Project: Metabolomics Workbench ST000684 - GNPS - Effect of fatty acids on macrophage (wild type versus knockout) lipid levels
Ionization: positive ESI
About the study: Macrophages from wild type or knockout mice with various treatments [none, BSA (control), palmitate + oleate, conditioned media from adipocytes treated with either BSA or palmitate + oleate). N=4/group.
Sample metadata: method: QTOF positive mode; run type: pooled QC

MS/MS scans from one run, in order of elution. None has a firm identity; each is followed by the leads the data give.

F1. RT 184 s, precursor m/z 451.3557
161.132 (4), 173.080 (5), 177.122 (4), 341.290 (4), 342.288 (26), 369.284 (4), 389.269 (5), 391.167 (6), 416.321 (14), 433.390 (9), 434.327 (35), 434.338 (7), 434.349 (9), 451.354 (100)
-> Mass differences fit NH3 to 434.327. Fragments with one fitting formula: 161.132 C12H17+.

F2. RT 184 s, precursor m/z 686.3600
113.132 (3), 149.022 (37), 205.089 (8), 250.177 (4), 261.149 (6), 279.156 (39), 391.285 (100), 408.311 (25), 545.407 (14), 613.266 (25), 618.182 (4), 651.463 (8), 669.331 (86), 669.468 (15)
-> Mass differences fit NH3 to 669.331.

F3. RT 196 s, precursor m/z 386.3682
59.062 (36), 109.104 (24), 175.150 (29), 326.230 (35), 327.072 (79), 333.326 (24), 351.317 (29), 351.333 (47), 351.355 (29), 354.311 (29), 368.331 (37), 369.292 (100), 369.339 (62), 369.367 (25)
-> Unknown.

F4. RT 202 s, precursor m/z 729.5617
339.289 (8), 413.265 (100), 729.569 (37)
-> Ranked ion formulas (unconfirmed): C40H77N2O9+, score 0.16.

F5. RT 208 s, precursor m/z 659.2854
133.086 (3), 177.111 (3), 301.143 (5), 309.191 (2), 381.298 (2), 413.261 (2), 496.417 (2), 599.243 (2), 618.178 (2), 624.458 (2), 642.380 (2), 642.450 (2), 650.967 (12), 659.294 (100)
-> Fragments with one fitting formula: 133.086 C6H13O3+. Often a marker: 133.086 (polyethylene glycol unit); isomers are possible.

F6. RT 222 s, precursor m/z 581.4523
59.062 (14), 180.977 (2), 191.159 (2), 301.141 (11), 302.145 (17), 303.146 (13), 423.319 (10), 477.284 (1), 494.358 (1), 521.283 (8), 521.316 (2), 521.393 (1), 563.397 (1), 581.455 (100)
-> Tentative composition C36H62NaO4+. Another ion of the same compound would help confirm this.

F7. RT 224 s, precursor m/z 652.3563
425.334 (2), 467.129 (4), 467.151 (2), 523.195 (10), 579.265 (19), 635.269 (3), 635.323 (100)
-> Tentative composition C34H56NO7P2+. Confidence 0.57.
Peak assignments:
  579.265 C30H45O7P2+ (loss of C4H11N)
  635.323 C34H53O7P2+ (loss of NH3)

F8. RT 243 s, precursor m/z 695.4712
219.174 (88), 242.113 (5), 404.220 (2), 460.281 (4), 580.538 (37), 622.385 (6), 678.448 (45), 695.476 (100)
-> Tentative composition C40H63N4O6+. Confidence 0.67.
Peak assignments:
  219.174 C15H23O+
  242.113 C10H16N3O4+
  460.281 C25H38N3O5+
  622.385 C36H52N3O6+ (loss of C4H11N)
  678.448 C40H60N3O6+ (loss of NH3)
  695.476 C40H63N4O6+ precursor

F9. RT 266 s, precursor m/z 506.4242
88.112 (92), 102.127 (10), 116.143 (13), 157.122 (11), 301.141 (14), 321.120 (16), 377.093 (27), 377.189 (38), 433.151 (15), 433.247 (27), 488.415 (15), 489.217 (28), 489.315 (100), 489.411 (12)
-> Fragments with one fitting formula: 157.122 C9H17O2+, 116.143 C7H18N+, 102.127 C6H16N+, 88.112 C5H14N+.

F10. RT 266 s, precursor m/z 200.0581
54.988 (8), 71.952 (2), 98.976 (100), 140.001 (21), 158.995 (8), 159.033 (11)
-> Probably not a sample metabolite as such: calcium adduct ion, CaC7H14NO3+. Confidence 0.58.

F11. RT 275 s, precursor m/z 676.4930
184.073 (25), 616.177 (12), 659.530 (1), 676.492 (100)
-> Likely formula C36H70NO8P ([M+H]+, ion C36H71NO8P+). Likely class: Glycerophospholipids. Confidence 0.90.
Peak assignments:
  184.073 C5H15NO4P+
  676.492 C36H71NO8P+ precursor

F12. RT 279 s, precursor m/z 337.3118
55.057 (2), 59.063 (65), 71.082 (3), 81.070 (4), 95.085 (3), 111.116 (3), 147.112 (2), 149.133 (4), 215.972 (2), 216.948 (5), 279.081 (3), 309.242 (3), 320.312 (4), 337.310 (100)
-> Fragments with one fitting formula: 149.133 C11H17+, 81.070 C6H9+.

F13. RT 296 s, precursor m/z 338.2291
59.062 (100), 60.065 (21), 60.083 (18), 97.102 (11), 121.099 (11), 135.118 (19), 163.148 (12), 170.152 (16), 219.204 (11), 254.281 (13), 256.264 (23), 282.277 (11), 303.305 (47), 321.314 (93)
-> No annotation.

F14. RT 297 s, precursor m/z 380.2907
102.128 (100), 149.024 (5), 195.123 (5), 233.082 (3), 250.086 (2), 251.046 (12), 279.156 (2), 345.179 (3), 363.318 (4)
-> Ranked ion formulas (unconfirmed): C21H38N3O3+, score 0.25. Fragments with one fitting formula: 102.128 C6H16N+.

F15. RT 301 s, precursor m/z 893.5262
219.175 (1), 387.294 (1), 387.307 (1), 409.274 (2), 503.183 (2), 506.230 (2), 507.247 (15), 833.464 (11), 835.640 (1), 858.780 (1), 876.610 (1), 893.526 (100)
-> Tentative composition C50H79NaO10P+.
Peak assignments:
  219.175 C15H23O+
  409.274 C27H37O3+
  503.183 C26H32O8P+
  506.230 C30H34O7+•
  507.247 C25H41NaO7P+
  893.526 C50H79NaO10P+ precursor

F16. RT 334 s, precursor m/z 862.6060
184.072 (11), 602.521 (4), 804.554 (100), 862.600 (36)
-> Tentative composition C46H86NO13+. What was isolated is the M+2 isotope of that ion.

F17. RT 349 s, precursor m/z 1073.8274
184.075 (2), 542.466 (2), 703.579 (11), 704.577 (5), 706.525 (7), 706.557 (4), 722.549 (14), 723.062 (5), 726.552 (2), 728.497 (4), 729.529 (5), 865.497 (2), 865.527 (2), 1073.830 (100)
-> Tentative composition C63H114N2O9P+. Confidence 0.52.
Peak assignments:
  184.075 C12H10NO+
  722.549 C42H77NO6P+
  1073.830 C63H114N2O9P+ precursor

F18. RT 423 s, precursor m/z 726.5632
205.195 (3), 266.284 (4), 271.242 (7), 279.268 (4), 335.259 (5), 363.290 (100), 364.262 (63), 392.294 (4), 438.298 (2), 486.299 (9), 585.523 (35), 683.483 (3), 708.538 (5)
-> Ranked ion formulas (unconfirmed): C38H81NO9P+, score 0.21.

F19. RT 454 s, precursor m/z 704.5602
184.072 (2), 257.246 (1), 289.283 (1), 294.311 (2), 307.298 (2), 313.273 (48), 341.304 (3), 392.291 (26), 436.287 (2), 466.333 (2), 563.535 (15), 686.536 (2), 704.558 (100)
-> Tentatively the lipid PE O-34:1 (C39H78NO7P, [M+H]+). Confidence 0.50.
Peak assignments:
  307.298 C21H39O+
  313.273 C19H37O3+
  341.304 C21H41O3+
  392.291 C20H43NO4P+
  704.558 C39H79NO7P+ precursor

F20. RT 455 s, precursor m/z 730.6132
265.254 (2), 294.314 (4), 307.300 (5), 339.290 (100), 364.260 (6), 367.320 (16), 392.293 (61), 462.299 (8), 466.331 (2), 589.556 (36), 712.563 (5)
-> Ranked ion formulas (unconfirmed): C42H85NO6P+, score 0.52; C49H80NO3+, score 0.45. Assuming C42H85NO6P+: assigned ions: 589.556 C39H73O3+, 462.299 C23H45NO6P+, 367.320 C23H43O3+, 364.260 C18H39NO4P+, 339.290 C21H39O3+, 307.300 C21H39O+, 294.314 C20H40N+.

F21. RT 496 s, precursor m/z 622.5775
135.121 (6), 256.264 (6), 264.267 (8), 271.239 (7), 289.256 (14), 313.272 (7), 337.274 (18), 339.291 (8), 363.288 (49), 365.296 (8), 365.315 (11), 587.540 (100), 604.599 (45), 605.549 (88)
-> Tentative composition C39H76NO4+.
Peak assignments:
  256.264 C16H34NO+
  264.267 C18H34N+
  337.274 C21H37O3+
  587.540 C39H71O3+ (loss of H2O + NH3)
  605.549 C39H73O4+ (loss of NH3)

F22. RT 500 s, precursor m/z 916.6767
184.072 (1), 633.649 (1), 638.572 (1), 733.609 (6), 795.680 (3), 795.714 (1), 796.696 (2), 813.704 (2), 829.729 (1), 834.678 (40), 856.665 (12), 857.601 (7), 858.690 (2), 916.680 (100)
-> Tentative composition C52H96NNaO8P+.

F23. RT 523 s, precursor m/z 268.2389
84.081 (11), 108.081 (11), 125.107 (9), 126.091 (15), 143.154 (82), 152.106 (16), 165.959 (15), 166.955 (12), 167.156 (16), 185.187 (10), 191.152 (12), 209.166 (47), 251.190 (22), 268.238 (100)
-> Fragments with one fitting formula: 143.154 C8H19N2+, 125.107 C7H13N2+, 108.081 C7H10N+, 84.081 C5H10N+.

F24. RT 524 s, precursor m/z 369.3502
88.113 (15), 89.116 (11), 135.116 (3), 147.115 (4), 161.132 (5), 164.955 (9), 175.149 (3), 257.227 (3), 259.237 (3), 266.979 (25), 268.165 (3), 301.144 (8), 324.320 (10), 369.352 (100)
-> Fragments with one fitting formula: 161.132 C12H17+, 135.116 C10H15+.

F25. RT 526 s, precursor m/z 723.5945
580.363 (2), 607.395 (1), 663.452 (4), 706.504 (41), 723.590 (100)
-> Tentative composition C45H80NaO5+. Another ion of the same compound would help confirm this.

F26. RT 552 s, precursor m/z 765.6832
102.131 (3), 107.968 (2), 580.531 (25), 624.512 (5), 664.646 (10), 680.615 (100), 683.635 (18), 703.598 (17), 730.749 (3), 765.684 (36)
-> Tentative composition C50H89N2O3+. Another ion of the same compound would help confirm this. Confidence 0.56.
Peak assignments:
  580.531 C39H68N2O+•
  680.615 C49H78N+ (loss of CH11NO3)
  683.635 C46H83O3+ (loss of C4H6N2)
  765.684 C50H89N2O3+ precursor

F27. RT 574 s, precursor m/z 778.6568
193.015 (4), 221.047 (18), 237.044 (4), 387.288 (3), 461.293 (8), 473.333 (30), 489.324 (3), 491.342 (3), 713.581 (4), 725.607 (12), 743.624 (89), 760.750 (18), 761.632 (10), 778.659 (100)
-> Tentative composition C47H88NO7+. This spectrum alone may not be enough to confirm it.

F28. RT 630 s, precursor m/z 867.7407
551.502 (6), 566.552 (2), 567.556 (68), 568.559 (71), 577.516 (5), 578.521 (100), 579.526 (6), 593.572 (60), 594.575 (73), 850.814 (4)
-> Tentative composition C54H100NaO6+.
Peak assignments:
  568.559 C40H72O+•
  594.575 C42H74O+•

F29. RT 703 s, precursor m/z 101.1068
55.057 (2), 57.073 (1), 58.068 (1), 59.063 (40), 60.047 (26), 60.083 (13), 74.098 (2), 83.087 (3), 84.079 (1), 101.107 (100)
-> Composition C5H13N2+; not identified further.
